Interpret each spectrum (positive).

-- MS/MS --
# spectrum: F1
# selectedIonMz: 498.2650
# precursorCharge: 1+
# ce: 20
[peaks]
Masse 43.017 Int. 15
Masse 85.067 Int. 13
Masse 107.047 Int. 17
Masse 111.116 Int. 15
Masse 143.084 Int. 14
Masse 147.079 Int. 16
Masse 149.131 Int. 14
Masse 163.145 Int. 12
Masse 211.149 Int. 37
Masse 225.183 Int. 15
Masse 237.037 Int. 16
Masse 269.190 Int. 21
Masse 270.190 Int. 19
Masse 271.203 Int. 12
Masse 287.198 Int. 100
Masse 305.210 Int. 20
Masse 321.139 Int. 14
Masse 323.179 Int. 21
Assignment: Best ion formula, uncertain: C25H40NO9+. tR 9.6 min.

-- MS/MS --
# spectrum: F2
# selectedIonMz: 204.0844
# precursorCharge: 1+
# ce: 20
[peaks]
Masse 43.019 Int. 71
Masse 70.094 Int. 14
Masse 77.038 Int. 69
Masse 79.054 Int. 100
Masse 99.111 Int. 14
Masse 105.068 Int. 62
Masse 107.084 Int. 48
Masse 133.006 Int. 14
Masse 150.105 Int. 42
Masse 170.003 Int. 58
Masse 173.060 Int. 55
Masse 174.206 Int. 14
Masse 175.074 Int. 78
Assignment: By mass alone: 79.054 C6H7+, 77.038 C6H5+. tR 9.6 min.

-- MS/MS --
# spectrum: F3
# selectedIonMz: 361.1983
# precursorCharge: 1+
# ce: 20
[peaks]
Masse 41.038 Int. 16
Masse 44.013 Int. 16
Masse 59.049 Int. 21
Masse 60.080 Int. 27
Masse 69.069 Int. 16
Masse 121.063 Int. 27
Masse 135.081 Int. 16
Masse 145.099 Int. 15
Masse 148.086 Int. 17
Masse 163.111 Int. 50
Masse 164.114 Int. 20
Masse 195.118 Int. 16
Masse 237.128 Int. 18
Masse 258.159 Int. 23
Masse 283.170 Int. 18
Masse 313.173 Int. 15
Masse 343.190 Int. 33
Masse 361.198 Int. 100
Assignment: Composition C21H29O5+; not identified further. A better scan would help confirm this. tR 9.7 min.

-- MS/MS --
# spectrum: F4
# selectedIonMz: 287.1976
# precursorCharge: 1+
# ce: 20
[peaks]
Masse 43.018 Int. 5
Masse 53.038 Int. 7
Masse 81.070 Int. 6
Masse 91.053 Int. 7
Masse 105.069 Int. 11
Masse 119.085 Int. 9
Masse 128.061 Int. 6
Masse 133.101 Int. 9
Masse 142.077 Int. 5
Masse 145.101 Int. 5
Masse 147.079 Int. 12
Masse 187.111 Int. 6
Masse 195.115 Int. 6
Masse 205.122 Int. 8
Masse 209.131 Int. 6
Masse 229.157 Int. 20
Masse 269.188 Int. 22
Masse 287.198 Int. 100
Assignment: Likely formula C19H26O2 ([M+H]+, ion C19H27O2+). tR 9.7 min.
Peak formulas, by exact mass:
- 287.198 = C19H27O2+ precursor
- 269.188 = C19H25O+
- 229.157 = C16H21O+
- 209.131 = C16H17+
- 187.111 = C13H15O+
- 147.079 = C10H11O+
- 145.101 = C11H13+
- 142.077 = C11H10+•
- 133.101 = C10H13+
- 128.061 = C10H8+•
- 119.085 = C9H11+
- 105.069 = C8H9+
- 91.053 = C7H7+
- 81.070 = C6H9+
- 53.038 = C4H5+
- 43.018 = C2H3O+

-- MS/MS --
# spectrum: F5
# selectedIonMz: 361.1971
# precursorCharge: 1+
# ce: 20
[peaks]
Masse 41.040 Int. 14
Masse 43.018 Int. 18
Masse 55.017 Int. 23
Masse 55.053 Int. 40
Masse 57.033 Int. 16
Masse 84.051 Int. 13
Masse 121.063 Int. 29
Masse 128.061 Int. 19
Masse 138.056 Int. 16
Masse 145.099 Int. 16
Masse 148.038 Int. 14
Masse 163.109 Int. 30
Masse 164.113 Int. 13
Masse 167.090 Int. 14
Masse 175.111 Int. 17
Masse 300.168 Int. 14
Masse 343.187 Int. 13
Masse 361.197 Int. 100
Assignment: Losses from the precursor: H2O to 343.187. By mass alone: 57.033 C3H5O+, 55.017 C3H3O+. tR 9.6 min.

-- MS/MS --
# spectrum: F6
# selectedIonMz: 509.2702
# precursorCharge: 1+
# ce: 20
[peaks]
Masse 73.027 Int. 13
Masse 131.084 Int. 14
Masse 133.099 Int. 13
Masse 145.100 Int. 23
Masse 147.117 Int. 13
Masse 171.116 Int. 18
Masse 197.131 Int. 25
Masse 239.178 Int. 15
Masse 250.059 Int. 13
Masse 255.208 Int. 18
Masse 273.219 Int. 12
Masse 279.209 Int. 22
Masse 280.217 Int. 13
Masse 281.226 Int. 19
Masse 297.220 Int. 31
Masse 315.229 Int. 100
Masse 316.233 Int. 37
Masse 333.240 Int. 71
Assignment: Best ion formula, uncertain: C27H41O9+. tR 9.6 min.
Peak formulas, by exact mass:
- 333.240 = C21H33O3+
- 315.229 = C21H31O2+
- 297.220 = C21H29O+
- 280.217 = C21H28+•
- 279.209 = C21H27+
- 273.219 = C19H29O+
- 255.208 = C19H27+
- 239.178 = C18H23+
- 197.131 = C15H17+
- 171.116 = C13H15+
- 145.100 = C11H13+
- 131.084 = C10H11+
- 73.027 = C3H5O2+

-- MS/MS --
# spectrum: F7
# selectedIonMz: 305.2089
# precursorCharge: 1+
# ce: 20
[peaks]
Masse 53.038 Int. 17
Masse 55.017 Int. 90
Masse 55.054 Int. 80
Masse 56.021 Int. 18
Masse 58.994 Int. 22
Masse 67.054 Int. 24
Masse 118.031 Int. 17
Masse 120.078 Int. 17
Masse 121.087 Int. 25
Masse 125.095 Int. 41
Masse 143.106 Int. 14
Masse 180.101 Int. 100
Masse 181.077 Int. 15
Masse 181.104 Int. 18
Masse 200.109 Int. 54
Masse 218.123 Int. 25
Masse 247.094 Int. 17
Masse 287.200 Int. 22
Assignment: Composition C19H29O3+; not identified further. A better scan would help confirm this. Much of the strong signal is not assigned to this ion. tR 9.7 min.

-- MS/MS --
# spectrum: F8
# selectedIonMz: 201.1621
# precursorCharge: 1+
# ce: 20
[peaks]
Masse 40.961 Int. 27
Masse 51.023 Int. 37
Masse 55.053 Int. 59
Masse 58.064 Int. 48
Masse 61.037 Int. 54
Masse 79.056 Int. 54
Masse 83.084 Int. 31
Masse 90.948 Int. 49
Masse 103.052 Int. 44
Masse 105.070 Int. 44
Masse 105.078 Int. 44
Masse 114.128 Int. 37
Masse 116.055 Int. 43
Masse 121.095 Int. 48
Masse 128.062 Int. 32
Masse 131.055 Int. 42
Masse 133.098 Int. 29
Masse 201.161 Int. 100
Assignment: Composition C15H21+; not identified further. This ion alone may not settle the call. Much of the strong signal is not assigned to this ion. tR 9.6 min.

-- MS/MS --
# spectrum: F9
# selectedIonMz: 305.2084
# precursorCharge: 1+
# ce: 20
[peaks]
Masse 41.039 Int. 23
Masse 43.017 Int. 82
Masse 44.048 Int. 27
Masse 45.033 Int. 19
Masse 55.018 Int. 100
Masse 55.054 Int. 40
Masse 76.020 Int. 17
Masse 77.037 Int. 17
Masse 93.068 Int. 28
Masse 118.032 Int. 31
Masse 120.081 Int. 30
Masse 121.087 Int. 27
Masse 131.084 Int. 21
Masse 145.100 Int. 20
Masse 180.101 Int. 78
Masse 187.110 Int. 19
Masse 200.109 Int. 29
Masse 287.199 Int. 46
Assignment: Losses from the precursor: H2O to 287.199. By mass alone: 145.100 C11H13+, 131.084 C10H11+, 55.054 C4H7+, 45.033 C2H5O+, 43.017 C2H3O+. tR 9.7 min.

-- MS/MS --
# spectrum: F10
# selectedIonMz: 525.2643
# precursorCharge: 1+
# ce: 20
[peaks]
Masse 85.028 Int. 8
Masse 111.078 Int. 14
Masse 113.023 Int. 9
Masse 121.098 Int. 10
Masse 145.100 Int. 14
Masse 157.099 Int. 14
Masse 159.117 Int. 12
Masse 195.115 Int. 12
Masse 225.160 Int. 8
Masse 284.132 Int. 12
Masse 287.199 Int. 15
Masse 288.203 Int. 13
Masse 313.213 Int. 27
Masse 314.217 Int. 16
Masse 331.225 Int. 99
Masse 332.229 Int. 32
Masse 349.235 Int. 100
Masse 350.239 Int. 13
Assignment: Best ion formula, uncertain: C27H41O10+. tR 9.7 min.
Possible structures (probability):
- CC12CC(=O)C3C(CCC4CC(OC5OC(C(=O)O)C(O)C(O)C5O)CCC43C)C1CCC2C(=O)CO as [M+H]+: 0.13
- Cortolone-3-glucuronide, CC12CC(OC3OC(C(=O)O)C(O)C(O)C3O)CCC1CCC1C2C(=O)CC2(C)C1CCC2(O)C(O)CO as [M+H-H2O]+: 0.06
- something else: 0.81
Peak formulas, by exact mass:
- 349.235 = C21H33O4+
- 331.225 = C21H31O3+
- 313.213 = C21H29O2+
- 287.199 = C19H27O2+
- 195.115 = C15H15+
- 157.099 = C12H13+
- 145.100 = C11H13+
- 113.023 = C5H5O3+
- 85.028 = C4H5O2+

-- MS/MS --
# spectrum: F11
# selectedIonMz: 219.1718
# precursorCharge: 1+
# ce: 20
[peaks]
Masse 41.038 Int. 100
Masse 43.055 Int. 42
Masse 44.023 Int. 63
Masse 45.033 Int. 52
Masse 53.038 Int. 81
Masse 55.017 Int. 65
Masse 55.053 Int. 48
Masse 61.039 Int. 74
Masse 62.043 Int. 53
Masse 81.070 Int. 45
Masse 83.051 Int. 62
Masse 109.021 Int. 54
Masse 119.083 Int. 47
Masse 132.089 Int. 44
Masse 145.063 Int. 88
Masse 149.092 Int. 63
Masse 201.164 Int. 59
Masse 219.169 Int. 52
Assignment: By mass alone: 53.038 C4H5+, 41.038 C3H5+. tR 9.6 min.

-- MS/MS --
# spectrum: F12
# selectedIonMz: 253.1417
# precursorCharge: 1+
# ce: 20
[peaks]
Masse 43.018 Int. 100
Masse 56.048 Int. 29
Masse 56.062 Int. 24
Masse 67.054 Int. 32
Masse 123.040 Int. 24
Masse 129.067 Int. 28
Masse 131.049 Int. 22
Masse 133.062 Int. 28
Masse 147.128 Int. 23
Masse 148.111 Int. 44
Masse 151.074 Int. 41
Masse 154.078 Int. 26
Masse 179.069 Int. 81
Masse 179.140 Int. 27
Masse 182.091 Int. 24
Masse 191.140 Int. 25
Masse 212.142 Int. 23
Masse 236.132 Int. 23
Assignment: Best ion formula, uncertain: C14H21O4+. A better scan would help confirm this. tR 9.6 min.

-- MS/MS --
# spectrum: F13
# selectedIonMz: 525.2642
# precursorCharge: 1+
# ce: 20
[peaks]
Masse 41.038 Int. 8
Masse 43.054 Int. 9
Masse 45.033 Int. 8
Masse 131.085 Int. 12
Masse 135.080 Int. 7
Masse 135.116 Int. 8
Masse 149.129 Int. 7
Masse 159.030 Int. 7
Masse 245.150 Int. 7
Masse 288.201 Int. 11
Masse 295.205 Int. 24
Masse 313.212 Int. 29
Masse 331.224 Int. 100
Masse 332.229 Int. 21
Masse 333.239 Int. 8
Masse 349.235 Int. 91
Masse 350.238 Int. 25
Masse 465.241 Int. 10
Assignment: Likely formula C27H40O10 ([M+H]+, ion C27H41O10+). tR 9.7 min.
Possible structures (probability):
- CC12CC(=O)C3C(CCC4CC(O)CCC43C)C1CCC2C(=O)COC1OC(C(=O)O)C(O)C(O)C1O as [M+H]+: 0.29
- CC12CC(=O)C3C(CCC4CC(OC5OC(C(=O)O)C(O)C(O)C5O)CCC43C)C1CCC2C(=O)CO as [M+H]+: 0.22
- Cortolone-3-glucuronide, CC12CC(OC3OC(C(=O)O)C(O)C(O)C3O)CCC1CCC1C2C(=O)CC2(C)C1CCC2(O)C(O)CO as [M+H-H2O]+: 0.07
- something else: 0.42
Peak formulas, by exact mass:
- 349.235 = C21H33O4+
- 333.239 = C21H33O3+
- 331.224 = C21H31O3+
- 135.116 = C10H15+
- 135.080 = C9H11O+
- 131.085 = C10H11+
- 45.033 = C2H5O+
- 43.054 = C3H7+
- 41.038 = C3H5+

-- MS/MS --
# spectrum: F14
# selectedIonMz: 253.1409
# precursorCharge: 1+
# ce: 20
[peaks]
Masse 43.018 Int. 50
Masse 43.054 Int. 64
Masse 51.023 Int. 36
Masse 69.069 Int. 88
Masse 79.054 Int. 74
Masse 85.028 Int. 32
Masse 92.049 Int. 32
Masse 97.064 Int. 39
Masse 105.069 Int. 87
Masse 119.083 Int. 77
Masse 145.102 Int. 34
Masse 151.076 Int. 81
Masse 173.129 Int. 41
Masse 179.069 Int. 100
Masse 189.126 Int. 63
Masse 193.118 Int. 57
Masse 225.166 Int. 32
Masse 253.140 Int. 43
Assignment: Best ion formula, uncertain: C14H21O4+. tR 9.7 min.
Possible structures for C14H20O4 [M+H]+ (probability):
- CC(C)=CCCC1=CCC(C(=O)O)C(C(=O)O)C1: 0.13
- CC(C)=CCC=C1CCC(C(=O)O)C(C(=O)O)C1: 0.06
- something else: 0.81
Peak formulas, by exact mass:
- 253.140 = C14H21O4+ precursor
- 189.126 = C13H17O+
- 179.069 = C10H11O3+
- 105.069 = C8H9+
- 97.064 = C6H9O+
- 85.028 = C4H5O2+
- 79.054 = C6H7+
- 69.069 = C5H9+
- 51.023 = C4H3+
- 43.054 = C3H7+
- 43.018 = C2H3O+

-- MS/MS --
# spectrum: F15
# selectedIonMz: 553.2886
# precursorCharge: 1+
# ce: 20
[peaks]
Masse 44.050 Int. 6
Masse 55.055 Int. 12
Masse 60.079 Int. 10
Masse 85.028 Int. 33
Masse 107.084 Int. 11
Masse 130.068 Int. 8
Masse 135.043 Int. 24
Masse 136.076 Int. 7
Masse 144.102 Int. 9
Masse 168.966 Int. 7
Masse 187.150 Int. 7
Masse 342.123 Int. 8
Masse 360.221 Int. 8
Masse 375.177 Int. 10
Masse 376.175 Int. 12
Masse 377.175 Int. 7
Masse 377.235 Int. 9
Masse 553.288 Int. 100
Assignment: By mass alone: 85.028 C4H5O2+, 44.050 C2H6N+. tR 9.6 min.

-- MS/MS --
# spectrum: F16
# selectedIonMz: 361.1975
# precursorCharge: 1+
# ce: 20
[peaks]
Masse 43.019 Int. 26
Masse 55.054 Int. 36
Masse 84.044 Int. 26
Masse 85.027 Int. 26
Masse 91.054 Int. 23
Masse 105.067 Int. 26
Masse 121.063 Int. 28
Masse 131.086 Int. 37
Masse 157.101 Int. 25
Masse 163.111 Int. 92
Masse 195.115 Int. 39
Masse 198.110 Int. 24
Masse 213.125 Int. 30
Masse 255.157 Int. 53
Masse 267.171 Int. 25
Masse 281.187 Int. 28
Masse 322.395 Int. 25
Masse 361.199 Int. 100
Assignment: Composition C21H29O5+; not identified further. tR 9.6 min.

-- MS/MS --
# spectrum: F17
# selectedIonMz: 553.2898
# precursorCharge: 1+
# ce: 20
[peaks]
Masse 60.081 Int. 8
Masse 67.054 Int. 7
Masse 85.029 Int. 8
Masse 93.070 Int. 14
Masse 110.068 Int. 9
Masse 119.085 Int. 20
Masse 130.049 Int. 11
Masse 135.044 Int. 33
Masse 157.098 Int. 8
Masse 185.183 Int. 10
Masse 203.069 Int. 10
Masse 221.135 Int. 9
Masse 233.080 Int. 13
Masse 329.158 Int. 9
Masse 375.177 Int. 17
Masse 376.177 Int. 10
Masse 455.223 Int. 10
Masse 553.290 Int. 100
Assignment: By mass alone: 130.049 C5H8NO3+, 119.085 C9H11+, 67.054 C5H7+, 60.081 C3H10N+. tR 9.6 min.

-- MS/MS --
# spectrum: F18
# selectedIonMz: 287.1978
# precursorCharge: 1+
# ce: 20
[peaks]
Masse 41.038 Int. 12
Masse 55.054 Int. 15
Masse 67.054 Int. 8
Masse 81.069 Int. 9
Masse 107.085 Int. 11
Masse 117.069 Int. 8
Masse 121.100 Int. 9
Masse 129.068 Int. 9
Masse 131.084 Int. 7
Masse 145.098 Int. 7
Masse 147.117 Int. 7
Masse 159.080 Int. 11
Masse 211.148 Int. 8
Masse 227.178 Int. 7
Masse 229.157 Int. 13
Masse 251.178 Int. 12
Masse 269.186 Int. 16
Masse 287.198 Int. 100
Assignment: Best ion formula, uncertain: C19H27O2+. tR 9.7 min.
Possible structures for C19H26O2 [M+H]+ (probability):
- CC12CCC(=O)CC1CCC1C2CCC23CC12CCC3=O: 0.04
- CC12CCCC1C1C=CC3=CC(=O)CC(O)C3(C)C1CC2: 0.04
- CC12CCCC1C1CCC3CC(=O)C=CC3(C)C1C(=O)C2: 0.03
- something else: 0.89
Peak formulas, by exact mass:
- 287.198 = C19H27O2+ precursor
- 251.178 = C19H23+
- 229.157 = C16H21O+
- 227.178 = C17H23+
- 211.148 = C16H19+
- 159.080 = C11H11O+
- 147.117 = C11H15+
- 131.084 = C10H11+
- 129.068 = C10H9+
- 121.100 = C9H13+
- 117.069 = C9H9+
- 107.085 = C8H11+
- 81.069 = C6H9+
- 67.054 = C5H7+
- 55.054 = C4H7+
- 41.038 = C3H5+

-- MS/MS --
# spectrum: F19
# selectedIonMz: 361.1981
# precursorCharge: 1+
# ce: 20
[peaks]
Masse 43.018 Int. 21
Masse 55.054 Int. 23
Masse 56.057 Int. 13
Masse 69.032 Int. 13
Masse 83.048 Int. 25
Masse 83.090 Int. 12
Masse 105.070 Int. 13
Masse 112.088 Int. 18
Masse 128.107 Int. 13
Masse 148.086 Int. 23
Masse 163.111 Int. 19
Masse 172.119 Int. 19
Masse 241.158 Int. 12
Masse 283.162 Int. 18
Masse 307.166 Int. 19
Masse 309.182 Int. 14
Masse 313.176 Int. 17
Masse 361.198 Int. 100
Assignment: Best ion formula, uncertain: C21H29O5+. tR 9.7 min.

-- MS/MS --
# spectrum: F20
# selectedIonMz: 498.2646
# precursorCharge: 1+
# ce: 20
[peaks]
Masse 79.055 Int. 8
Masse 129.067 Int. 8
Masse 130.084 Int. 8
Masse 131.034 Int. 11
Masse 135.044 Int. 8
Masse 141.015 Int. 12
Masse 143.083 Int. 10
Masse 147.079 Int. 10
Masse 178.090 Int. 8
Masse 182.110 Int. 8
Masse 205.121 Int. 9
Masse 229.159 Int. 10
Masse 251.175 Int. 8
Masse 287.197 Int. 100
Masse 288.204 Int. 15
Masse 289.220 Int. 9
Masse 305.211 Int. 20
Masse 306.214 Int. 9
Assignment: Best ion formula, uncertain: C25H40NO9+. Much of the strong signal is not assigned to this ion. tR 9.7 min.

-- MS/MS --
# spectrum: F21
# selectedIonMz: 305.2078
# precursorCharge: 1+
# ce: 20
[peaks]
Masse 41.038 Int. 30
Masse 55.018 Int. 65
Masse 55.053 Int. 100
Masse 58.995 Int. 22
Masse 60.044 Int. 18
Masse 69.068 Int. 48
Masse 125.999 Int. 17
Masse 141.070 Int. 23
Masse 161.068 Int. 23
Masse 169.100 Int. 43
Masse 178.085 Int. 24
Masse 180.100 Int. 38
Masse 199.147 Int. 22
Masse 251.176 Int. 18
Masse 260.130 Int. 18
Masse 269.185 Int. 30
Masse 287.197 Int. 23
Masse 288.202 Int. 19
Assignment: Best ion formula, uncertain: C19H29O3+. tR 9.6 min.

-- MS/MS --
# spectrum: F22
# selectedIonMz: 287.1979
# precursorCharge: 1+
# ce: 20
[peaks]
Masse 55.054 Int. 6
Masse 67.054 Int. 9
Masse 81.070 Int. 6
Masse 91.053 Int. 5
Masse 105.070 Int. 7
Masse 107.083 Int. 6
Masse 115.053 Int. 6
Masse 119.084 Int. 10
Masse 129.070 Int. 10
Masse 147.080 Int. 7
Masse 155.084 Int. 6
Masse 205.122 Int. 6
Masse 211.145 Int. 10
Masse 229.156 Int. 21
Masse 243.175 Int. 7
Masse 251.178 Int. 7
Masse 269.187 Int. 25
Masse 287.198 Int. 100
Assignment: Likely formula C19H26O2 ([M+H]+, ion C19H27O2+). tR 9.7 min.
Peak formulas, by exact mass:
- 287.198 = C19H27O2+ precursor
- 269.187 = C19H25O+
- 251.178 = C19H23+
- 229.156 = C16H21O+
- 205.122 = C13H17O2+
- 155.084 = C12H11+
- 147.080 = C10H11O+
- 129.070 = C10H9+
- 119.084 = C9H11+
- 115.053 = C9H7+
- 105.070 = C8H9+
- 91.053 = C7H7+
- 67.054 = C5H7+
- 55.054 = C4H7+

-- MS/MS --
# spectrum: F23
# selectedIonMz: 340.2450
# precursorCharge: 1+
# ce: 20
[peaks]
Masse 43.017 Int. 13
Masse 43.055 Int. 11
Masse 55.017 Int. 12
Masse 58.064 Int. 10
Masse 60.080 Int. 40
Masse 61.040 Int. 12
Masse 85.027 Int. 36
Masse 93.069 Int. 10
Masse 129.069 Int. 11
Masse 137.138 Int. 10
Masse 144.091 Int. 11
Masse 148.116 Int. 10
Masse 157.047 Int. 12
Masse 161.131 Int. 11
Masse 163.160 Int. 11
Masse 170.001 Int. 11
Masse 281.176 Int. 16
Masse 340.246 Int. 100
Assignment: Best ion formula, uncertain: C19H34NO4+. tR 9.7 min.

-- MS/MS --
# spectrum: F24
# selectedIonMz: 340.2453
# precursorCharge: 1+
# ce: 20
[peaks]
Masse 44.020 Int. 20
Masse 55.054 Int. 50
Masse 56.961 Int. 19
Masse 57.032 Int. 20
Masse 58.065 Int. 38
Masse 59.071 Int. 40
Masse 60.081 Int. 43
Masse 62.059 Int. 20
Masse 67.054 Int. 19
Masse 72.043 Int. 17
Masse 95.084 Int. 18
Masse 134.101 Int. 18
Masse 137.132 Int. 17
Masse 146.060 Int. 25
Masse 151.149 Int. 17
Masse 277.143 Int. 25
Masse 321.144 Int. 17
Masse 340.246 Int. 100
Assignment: Best ion formula, uncertain: C19H34NO4+. tR 9.7 min.

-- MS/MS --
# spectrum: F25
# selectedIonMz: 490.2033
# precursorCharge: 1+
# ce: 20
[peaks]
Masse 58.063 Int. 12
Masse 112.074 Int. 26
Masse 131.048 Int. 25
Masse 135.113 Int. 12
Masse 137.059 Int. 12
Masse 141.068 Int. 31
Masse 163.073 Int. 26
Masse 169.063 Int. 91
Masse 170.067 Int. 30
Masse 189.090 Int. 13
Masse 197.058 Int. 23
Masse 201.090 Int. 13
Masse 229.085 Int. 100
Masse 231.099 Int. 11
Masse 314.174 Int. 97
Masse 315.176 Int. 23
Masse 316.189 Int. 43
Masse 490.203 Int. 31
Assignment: Losses from the precursor: C6H8O6 to 314.174. By mass alone: 137.059 C8H9O2+. tR 9.6 min.

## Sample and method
Organism: Homo sapiens
Acquired on: Bruker TIMS tof MS
Study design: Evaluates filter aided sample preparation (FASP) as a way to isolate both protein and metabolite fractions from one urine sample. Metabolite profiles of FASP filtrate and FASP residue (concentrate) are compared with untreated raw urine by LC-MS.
Extract: FASP residue (concentrate)
Material: urine
Sample: chromatography: Reversed phase; Bruker Intensity Solo 1.8 C18-2 (2.1 × 100 mm 1.8 μm 90 Å)
Data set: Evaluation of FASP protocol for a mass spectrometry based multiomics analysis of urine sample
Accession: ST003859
